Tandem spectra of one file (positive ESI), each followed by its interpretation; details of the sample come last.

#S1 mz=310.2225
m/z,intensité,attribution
57.071,7.9,C4H9+
74.097,100.0,C4H12N+
110.060,2.4,
131.085,3.3,
133.101,2.4,
138.092,2.5,
152.107,3.1,
159.081,2.4,
161.059,2.1,
161.096,2.7,
162.092,2.9,
173.096,2.6,
175.112,2.6,
176.106,2.8,
177.091,2.2,
180.102,3.1,
190.088,2.6,
192.102,2.5,
202.087,3.7,
203.107,2.2,
204.102,4.4,
218.081,4.1,
218.117,3.3,
220.097,4.1,
230.081,4.6,
232.098,2.8,
246.077,2.9,
246.113,7.2,
247.097,2.2,
248.127,2.0,
250.106,2.9,
264.087,5.3,
264.123,5.6,
274.106,3.6,
292.081,6.6,
292.118,11.3,
-> Ion formula probably C14H32NO6+. Confidence 0.53. tR 2.5 min.

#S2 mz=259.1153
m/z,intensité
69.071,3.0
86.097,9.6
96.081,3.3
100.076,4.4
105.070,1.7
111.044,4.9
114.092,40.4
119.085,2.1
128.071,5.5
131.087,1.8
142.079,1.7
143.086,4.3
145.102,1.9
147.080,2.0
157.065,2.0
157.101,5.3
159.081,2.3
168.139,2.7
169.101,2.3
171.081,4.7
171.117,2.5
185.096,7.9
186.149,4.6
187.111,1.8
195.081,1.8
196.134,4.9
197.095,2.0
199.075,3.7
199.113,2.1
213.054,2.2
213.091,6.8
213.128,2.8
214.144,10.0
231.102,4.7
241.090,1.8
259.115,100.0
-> Fragments with one fitting formula: 171.117 C13H15+, 169.101 C13H13+, 143.086 C11H11+, 128.071 C6H10NO2+, 114.092 C6H12NO+, 100.076 C5H10NO+, 96.081 C6H10N+, 86.097 C5H12N+. Possible markers: 86.097 (leucine or isoleucine immonium). tR 2.5 min.

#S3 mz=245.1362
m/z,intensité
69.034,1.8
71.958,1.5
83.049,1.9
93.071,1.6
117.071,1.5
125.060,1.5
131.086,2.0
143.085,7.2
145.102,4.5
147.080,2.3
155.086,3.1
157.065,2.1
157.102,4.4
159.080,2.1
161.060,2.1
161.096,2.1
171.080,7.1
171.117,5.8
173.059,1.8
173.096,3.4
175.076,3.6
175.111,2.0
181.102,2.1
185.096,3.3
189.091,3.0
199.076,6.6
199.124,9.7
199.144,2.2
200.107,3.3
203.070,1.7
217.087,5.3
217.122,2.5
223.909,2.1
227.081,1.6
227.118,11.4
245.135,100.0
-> Ion formula C10H22NaO5+; adduct and structure open. Another ion of the same compound would help confirm this. tR 2.5 min.

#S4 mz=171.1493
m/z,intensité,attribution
55.019,2.1,
55.055,10.7,C4H7+
56.989,1.8,
72.045,85.2,C3H6NO+ loss of C6H13N
79.055,5.1,C6H7+ loss of C3H12N2O
81.070,5.5,C6H9+ loss of C3H10N2O
83.050,3.7,
83.086,23.3,C6H11+ loss of C3H8N2O
89.071,100.0,C3H9N2O+ loss of C6H10
89.940,4.2,
93.070,1.7,
95.030,1.8,
95.086,2.6,
97.065,3.3,
107.085,2.2,
107.951,2.3,
109.065,12.2,
111.044,15.7,
111.081,3.6,
115.055,2.2,
125.060,7.8,
125.096,4.9,C8H13O+ loss of CH6N2
125.961,1.9,
128.062,7.5,
129.070,2.6,
138.871,1.7,
143.086,12.8,
147.945,1.9,
148.142,2.2,
148.159,1.7,
148.977,9.5,
153.055,17.0,
156.094,10.9,
171.149,86.8,C9H19N2O+ precursor
-> Tentatively 3-Cyclohexyl-1,1-dimethylurea, CN(C)C(=O)NC1CCCCC1 (C9H18N2O, [M+H]+). Confidence 0.62. tR 2.5 min.
Candidates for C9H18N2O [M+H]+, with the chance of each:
- 3-Cyclohexyl-1,1-dimethylurea, CN(C)C(=O)NC1CCCCC1 0.62
- not listed 0.38

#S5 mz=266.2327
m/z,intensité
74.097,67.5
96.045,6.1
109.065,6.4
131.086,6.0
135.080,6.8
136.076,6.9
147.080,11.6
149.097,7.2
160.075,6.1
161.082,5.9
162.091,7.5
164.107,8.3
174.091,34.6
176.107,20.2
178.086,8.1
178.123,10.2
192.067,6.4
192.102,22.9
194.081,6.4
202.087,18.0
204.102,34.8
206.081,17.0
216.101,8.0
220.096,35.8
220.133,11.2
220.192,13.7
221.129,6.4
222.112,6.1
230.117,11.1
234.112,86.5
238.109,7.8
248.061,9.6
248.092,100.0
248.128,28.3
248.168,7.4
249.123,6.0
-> Ion formula probably C13H32NO4+. The call may need more than this one scan. Some main peaks are unassigned, so the spectrum may be mixed. tR 2.5 min.

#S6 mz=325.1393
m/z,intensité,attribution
74.097,29.4,C4H12N+
109.065,12.8,C7H9O+
119.086,18.6,C9H11+
121.065,13.1,C8H9O+
124.076,14.2,C7H10NO+
140.071,100.0,C7H10NO2+
145.101,15.5,C11H13+
149.096,12.9,C10H13O+
159.080,16.8,C11H11O+
161.096,16.0,C11H13O+
163.075,15.0,C10H11O2+
173.096,20.8,C12H13O+
175.076,16.1,C11H11O2+
177.090,17.6,
183.077,49.8,C8H11N2O3+
187.075,17.0,C12H11O2+
187.112,13.9,C13H15O+
189.092,18.5,C12H13O2+
191.106,20.1,
201.090,20.0,
205.086,16.7,C12H13O3+
215.107,16.2,C14H15O2+
217.086,14.2,C13H13O3+
219.103,16.6,C13H15O3+
233.081,16.9,C13H13O4+ loss of C2H8N2O2
243.101,21.1,
261.076,15.2,C14H13O5+ loss of CH8N2O
261.115,23.4,
262.107,20.4,
272.092,14.2,C15H14NO4+ loss of 2 H2O + NH3
279.134,21.3,C14H19N2O4+ loss of CH2O2
289.114,17.3,
290.102,16.5,
307.127,42.6,
308.112,14.3,
325.138,46.7,C15H21N2O6+ precursor
-> Ion formula probably C15H21N2O6+. A better scan would help confirm this. Confidence 0.90. tR 2.6 min.

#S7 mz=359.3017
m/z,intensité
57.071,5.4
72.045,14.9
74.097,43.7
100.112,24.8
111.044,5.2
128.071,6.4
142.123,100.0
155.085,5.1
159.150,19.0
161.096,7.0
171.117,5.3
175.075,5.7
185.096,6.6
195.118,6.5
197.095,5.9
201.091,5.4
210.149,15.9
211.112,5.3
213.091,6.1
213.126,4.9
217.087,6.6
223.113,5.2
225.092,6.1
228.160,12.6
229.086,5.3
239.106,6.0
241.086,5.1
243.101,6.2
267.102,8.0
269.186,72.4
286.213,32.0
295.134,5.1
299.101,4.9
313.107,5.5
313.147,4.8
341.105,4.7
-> Fragments with one fitting formula: 159.150 C8H19N2O+, 142.123 C8H16NO+, 128.071 C6H10NO2+, 111.044 C6H7O2+, 100.112 C6H14N+, 74.097 C4H12N+, 72.045 C3H6NO+. Formula candidates: C18H39N4O3+, score 0.23. tR 2.6 min.

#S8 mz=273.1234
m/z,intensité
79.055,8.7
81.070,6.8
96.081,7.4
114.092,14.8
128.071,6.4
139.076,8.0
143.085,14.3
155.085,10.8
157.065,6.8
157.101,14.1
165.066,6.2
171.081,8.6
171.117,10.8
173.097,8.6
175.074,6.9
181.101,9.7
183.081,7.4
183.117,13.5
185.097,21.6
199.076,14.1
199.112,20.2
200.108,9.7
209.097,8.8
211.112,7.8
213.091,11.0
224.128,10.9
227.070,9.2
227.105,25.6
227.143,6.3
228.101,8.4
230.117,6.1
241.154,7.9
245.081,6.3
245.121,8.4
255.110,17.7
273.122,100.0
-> Fragments with one fitting formula: 157.101 C12H13+, 143.085 C11H11+, 139.076 C8H11O2+, 128.071 C6H10NO2+, 114.092 C6H12NO+, 96.081 C6H10N+, 81.070 C6H9+, 79.055 C6H7+. tR 2.6 min.

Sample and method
Source given for the study: environmental samples
Acquired on: Q Exactive HF
Preparation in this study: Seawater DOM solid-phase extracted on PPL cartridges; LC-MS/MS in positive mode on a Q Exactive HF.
Method: LC-MS/MS positive mode, Q Exactive HF
Extract: PPL solid-phase extraction
Setting: incubation experiment E1
Material: seawater dissolved organic matter
Study: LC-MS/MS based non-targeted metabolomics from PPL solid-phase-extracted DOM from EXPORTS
